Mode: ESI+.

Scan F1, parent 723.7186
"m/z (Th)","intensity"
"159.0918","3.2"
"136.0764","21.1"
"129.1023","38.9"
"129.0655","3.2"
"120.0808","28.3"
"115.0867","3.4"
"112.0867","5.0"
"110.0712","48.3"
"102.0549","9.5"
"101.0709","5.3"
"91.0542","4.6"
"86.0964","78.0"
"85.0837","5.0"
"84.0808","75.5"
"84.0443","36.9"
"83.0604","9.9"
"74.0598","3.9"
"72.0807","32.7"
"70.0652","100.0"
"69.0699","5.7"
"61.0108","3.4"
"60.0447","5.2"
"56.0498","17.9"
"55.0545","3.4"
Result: Small ions: 129.1023 C6H13N2O+, 120.0808 C8H10N+, 110.0712 C5H8N3+, 102.0549 C4H8NO2+, 101.0709 C4H9N2O+, 86.0964 C5H12N+, 84.0808 C5H10N+, 84.0443 C4H6NO+, 83.0604 C4H7N2+, 72.0807 C4H10N+, 70.0652 C4H8N+, 69.0699 C5H9+, 60.0447 C2H6NO+, 56.0498 C3H6N+. Commonly read as 120.0808 (phenylalanine immonium), 110.0712 (histidine immonium), 86.0964 (leucine or isoleucine immonium), though other structures fit. RT = 6.1 min

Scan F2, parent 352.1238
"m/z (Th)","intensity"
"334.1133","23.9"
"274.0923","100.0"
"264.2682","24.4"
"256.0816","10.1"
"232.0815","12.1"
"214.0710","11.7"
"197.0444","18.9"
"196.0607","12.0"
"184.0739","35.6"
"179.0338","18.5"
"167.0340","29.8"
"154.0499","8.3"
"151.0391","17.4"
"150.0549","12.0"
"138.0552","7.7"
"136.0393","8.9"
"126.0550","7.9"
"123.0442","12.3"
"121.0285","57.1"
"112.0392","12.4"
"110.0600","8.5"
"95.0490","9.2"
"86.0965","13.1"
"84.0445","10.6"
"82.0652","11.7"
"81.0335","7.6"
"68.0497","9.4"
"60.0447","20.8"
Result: Neutral losses: H2O to 334.1133. Small ions: 154.0499 C7H8NO3+, 138.0552 C7H8NO2+, 126.0550 C6H8NO2+, 123.0442 C7H7O2+, 112.0392 C5H6NO2+, 110.0600 C6H8NO+, 95.0490 C6H7O+, 86.0965 C5H12N+, 84.0445 C4H6NO+, 82.0652 C5H8N+, 81.0335 C5H5O+, 68.0497 C4H6N+, 60.0447 C2H6NO+. RT = 5.8 min

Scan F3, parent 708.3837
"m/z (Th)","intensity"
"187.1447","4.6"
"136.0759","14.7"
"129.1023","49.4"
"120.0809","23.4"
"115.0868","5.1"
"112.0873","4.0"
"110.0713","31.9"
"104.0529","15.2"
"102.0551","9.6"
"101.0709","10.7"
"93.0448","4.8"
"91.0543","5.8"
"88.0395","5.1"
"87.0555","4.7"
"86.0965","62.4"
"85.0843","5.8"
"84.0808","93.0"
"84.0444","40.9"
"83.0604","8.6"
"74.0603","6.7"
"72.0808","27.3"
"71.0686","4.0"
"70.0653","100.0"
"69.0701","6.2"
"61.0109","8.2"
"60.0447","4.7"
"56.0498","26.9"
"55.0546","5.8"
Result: Small ions: 136.0759 C8H10NO+, 129.1023 C6H13N2O+, 120.0809 C8H10N+, 115.0868 C5H11N2O+, 110.0713 C5H8N3+, 102.0551 C4H8NO2+, 101.0709 C4H9N2O+, 91.0543 C7H7+, 88.0395 C3H6NO2+, 86.0965 C5H12N+, 84.0808 C5H10N+, 84.0444 C4H6NO+, 83.0604 C4H7N2+, 74.0603 C3H8NO+, 72.0808 C4H10N+, 70.0653 C4H8N+, 69.0701 C5H9+, 56.0498 C3H6N+, 55.0546 C4H7+. Commonly read as 120.0809 (phenylalanine immonium), 110.0713 (histidine immonium), 86.0965 (leucine or isoleucine immonium), though other structures fit. RT = 6.2 min

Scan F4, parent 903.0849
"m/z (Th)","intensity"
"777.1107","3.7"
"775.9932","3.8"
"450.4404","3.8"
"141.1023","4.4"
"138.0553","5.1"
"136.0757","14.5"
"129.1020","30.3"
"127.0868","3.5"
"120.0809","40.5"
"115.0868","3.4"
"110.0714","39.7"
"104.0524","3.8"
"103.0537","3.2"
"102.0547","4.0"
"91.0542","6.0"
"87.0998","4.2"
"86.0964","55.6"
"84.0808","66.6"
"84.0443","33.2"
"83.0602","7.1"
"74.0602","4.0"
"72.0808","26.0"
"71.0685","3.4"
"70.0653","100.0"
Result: Small ions: 138.0553 C7H8NO2+, 136.0757 C8H10NO+, 129.1020 C6H13N2O+, 120.0809 C8H10N+, 110.0714 C5H8N3+, 91.0542 C7H7+, 86.0964 C5H12N+, 84.0808 C5H10N+, 84.0443 C4H6NO+, 83.0602 C4H7N2+, 72.0808 C4H10N+, 70.0653 C4H8N+. Commonly read as 120.0809 (phenylalanine immonium), 110.0714 (histidine immonium), 86.0964 (leucine or isoleucine immonium), though other structures fit. RT = 6.0 min

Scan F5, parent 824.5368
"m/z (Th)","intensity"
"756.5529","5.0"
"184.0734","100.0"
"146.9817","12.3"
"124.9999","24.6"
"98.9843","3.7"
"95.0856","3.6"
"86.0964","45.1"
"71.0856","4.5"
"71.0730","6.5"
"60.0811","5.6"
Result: Best ion formula, uncertain: C43H80NNaO10P+. This ion alone may not settle the call. RT = 5.7 min.
Peak formulas, by exact mass: 60.0811: C3H10N+; 71.0856: C5H11+; 86.0964: C5H12N+; 146.9817: C2H5NaO4P+

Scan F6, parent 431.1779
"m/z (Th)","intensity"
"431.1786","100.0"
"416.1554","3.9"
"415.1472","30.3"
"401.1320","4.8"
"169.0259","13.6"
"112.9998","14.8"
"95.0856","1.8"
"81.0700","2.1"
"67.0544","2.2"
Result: Small ions: 95.0856 C7H11+, 81.0700 C6H9+, 67.0544 C5H7+. Tentative formulas, best first: C20H28N2NaO7+ 0.13. RT = 3.4 min

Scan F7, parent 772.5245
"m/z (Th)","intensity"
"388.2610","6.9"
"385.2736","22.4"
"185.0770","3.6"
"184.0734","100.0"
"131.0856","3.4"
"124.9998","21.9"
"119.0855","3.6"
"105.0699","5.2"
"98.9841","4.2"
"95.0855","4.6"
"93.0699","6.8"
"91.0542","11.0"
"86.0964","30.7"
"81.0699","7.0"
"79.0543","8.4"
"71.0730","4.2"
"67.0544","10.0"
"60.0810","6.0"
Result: Ion formula C45H75NO7P+; adduct and structure open. Class: Glycerophospholipids. This scan alone may not settle the call. RT = 3.7 min.
Peak formulas, by exact mass: 60.0810: C3H10N+; 67.0544: C5H7+; 79.0543: C6H7+; 81.0699: C6H9+; 86.0964: C5H12N+; 91.0542: C7H7+; 93.0699: C7H9+; 95.0855: C7H11+; 98.9841: H4O4P+; 105.0699: C8H9+; 124.9998: C2H6O4P+; 184.0734: C5H15NO4P+; 385.2736: C25H37O3+; 388.2610: C20H39NO4P+

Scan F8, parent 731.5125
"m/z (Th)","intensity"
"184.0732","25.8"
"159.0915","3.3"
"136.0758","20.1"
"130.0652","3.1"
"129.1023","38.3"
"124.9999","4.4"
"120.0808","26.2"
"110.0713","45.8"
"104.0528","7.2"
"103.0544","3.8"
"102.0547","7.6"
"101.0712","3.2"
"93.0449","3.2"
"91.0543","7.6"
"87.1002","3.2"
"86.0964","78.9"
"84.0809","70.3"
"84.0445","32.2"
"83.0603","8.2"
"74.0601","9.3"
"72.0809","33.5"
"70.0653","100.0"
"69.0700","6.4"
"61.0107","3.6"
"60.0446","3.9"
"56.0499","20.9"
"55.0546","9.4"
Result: Small ions: 136.0758 C8H10NO+, 129.1023 C6H13N2O+, 120.0808 C8H10N+, 110.0713 C5H8N3+, 102.0547 C4H8NO2+, 91.0543 C7H7+, 86.0964 C5H12N+, 84.0809 C5H10N+, 84.0445 C4H6NO+, 83.0603 C4H7N2+, 74.0601 C3H8NO+, 72.0809 C4H10N+, 70.0653 C4H8N+, 69.0700 C5H9+, 56.0499 C3H6N+, 55.0546 C4H7+. Commonly read as 136.0758 (tyrosine immonium), 120.0808 (phenylalanine immonium), 110.0713 (histidine immonium), though other structures fit. RT = 6.1 min

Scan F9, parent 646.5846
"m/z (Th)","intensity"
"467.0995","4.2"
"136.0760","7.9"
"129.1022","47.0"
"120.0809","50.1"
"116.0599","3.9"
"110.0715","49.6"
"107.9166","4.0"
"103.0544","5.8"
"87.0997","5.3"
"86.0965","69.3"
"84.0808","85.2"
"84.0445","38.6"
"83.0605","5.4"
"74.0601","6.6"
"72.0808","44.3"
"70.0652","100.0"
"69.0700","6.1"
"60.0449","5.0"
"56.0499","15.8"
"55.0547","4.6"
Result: Small ions: 136.0760 C8H10NO+, 129.1022 C6H13N2O+, 120.0809 C8H10N+, 110.0715 C5H8N3+, 103.0544 C8H7+, 86.0965 C5H12N+, 84.0808 C5H10N+, 84.0445 C4H6NO+, 83.0605 C4H7N2+, 74.0601 C3H8NO+, 72.0808 C4H10N+, 70.0652 C4H8N+, 69.0700 C5H9+, 56.0499 C3H6N+. Commonly read as 120.0809 (phenylalanine immonium), 110.0715 (histidine immonium), 86.0965 (leucine or isoleucine immonium), though other structures fit. RT = 6.1 min

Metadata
Organism: Mus musculus
Mass spectrometer: Q Exactive
Time: 89 days post infection
Setting: 7.5 cm from anus
Health: Chagas disease
Method: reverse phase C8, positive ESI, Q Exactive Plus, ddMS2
Treatment: Trypanosoma cruzi infection
Material: large intestine tissue
Data set: Mice GIMap Large-Intestine Positive
Accession: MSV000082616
